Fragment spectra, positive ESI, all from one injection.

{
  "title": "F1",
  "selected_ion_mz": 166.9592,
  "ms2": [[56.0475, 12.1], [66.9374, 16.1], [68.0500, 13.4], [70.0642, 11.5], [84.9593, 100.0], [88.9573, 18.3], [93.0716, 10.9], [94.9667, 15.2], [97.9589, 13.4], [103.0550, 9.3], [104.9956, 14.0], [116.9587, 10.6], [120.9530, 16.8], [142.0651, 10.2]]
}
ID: Losses from the precursor: CH2O2 to 120.9530. No confident formula. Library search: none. Elutes at 28.9 min.

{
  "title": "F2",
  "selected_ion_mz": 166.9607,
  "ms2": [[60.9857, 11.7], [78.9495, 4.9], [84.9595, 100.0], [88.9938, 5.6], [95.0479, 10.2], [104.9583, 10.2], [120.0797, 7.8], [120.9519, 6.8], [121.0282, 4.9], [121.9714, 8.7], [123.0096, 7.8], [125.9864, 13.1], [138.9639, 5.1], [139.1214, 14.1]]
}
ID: Likely inorganic or metal-containing ion. Estimated probability 0.80. Elutes at 28.9 min.

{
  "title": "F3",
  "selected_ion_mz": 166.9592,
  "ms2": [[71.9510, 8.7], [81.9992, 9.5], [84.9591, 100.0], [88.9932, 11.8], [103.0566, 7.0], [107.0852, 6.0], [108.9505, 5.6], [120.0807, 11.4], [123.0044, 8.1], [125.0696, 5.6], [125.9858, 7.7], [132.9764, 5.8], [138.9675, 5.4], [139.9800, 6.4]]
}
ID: Likely inorganic or metal-containing ion. A better scan would help confirm this. Estimated probability 0.78. Elutes at 28.9 min.

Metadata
Organism: Pseudomonas aeruginosa
Acquired on: timsTOF Pro
Preparation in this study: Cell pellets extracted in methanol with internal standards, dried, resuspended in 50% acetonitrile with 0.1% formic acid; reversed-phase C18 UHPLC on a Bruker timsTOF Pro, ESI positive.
Time: grown to OD600 about 2
Medium: LB medium
Extract: methanol
Method: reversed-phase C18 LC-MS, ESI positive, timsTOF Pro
Material: bacterial cell pellet
Strain: isolate MHH17546
Project: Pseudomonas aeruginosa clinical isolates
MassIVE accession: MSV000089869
